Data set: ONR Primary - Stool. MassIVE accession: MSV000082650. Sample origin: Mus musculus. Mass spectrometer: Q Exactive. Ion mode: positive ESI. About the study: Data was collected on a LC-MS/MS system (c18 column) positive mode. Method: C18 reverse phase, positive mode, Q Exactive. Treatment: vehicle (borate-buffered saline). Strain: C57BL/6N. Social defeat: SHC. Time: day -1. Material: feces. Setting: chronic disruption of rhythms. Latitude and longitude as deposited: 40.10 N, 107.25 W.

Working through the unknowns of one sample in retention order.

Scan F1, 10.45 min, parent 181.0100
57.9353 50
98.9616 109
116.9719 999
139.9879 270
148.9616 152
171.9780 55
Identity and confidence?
Likely inorganic or metal-containing ion. Confidence 0.80.

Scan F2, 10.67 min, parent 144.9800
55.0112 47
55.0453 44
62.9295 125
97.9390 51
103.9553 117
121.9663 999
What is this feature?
Likely inorganic or metal-containing ion. This scan alone may not settle the call. Confidence 0.78.

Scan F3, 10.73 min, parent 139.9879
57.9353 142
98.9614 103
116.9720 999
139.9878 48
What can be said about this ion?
Likely inorganic or metal-containing ion. Confidence 0.80.

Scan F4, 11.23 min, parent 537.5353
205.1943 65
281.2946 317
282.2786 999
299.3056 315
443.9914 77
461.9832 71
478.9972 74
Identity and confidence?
[M+H]+ of C34H68N2O2; probably N-[2-(hexadecanoylamino)ethyl]hexadecanamide, CCCCCCCCCCCCCCCC(=O)NCCNC(=O)CCCCCCCCCCCCCCC or a near isomer. Confidence 0.72.
Peak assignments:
- 205.1943 C15H25+
- 281.2946 C18H37N2+
- 282.2786 C18H36NO+
- 299.3056 C18H39N2O+
Candidates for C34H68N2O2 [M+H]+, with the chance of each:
- N-[2-(hexadecanoylamino)ethyl]hexadecanamide, CCCCCCCCCCCCCCCC(=O)NCCNC(=O)CCCCCCCCCCCCCCC 72%
- 2-hexyl-N-[2-(2-hexyldecanoylamino)ethyl]decanamide, CCCCCCCCC(CCCCCC)C(=O)NCCNC(=O)C(CCCCCC)CCCCCCCC 4%
- something else 24%

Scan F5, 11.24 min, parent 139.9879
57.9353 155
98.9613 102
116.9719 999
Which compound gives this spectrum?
Likely inorganic or metal-containing ion. Confidence 0.80.

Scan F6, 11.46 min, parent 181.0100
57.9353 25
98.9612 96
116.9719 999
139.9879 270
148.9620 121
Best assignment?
Likely inorganic or metal-containing ion. Confidence 0.80.

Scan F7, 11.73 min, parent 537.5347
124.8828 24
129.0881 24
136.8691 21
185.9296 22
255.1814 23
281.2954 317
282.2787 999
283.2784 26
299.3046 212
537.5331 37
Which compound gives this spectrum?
[M+H]+ of C34H68N2O2; probably N-[2-(hexadecanoylamino)ethyl]hexadecanamide, CCCCCCCCCCCCCCCC(=O)NCCNC(=O)CCCCCCCCCCCCCCC or a near isomer. Class: Fatty Acyls. Confidence 0.72.
Peak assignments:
- 281.2954 C18H37N2+
- 282.2787 C18H36NO+
- 537.5331 precursor
Candidates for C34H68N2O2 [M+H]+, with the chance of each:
- N-[2-(hexadecanoylamino)ethyl]hexadecanamide, CCCCCCCCCCCCCCCC(=O)NCCNC(=O)CCCCCCCCCCCCCCC 72%
- 2-hexyl-N-[2-(2-hexyldecanoylamino)ethyl]decanamide, CCCCCCCCC(CCCCCC)C(=O)NCCNC(=O)C(CCCCCC)CCCCCCCC 4%
- something else 24%

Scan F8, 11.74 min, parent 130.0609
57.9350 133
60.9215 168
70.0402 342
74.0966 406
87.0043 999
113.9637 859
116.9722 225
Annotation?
Neutral losses: C2H4O2 to 70.0402. Fragments with one fitting formula: 70.0402 C2H4N3+.

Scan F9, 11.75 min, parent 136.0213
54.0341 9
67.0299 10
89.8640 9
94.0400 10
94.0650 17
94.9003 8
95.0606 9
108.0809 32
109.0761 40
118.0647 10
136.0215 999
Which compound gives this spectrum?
Ion formula probably C7H6NS+. This scan alone may not settle the call.

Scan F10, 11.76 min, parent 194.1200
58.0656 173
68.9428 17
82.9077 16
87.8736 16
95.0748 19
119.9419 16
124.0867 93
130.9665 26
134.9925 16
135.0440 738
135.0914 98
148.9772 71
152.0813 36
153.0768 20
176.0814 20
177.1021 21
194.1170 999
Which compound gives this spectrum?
Likely formula C11H15NO2 ([M+H]+, ion C11H16NO2+). Confidence 0.84.
Peak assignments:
- 58.0656 C3H8N+
- 135.0440 C8H7O2+
- 194.1170 precursor

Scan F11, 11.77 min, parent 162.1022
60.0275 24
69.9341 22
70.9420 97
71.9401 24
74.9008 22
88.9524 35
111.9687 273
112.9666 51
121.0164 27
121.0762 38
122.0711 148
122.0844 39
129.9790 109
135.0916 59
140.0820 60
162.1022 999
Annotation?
The ion is C9H12N3+. This scan alone may not settle the call.

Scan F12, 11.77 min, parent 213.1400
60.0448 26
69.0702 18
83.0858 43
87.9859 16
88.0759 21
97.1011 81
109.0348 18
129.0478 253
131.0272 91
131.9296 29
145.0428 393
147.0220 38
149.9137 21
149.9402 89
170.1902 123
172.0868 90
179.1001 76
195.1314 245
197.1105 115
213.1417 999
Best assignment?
Fragments with one fitting formula: 97.1011 C7H13+, 83.0858 C6H11+.

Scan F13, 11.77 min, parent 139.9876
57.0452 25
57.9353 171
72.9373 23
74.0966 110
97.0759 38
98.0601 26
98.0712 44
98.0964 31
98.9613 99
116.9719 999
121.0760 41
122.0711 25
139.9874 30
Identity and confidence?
Reads as nickel adduct ion (NiC4H6N2+). Confidence 0.60.

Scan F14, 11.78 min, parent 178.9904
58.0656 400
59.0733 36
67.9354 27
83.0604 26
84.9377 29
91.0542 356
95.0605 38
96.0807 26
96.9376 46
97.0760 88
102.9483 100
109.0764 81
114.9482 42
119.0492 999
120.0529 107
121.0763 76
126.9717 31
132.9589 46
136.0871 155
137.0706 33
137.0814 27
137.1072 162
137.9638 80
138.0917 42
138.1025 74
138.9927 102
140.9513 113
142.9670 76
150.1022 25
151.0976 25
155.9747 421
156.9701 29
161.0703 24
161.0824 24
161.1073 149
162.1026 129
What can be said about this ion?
Likely inorganic or metal-containing ion. This scan alone may not settle the call. Confidence 0.78.

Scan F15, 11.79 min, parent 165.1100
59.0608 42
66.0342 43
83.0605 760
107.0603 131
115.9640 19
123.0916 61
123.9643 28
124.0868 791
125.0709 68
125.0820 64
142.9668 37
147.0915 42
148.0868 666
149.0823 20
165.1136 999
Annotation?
Possibly a dimer of the ion at 83.0605. Fragments with one fitting formula: 83.0605 C4H7N2+, 59.0608 C2H7N2+.
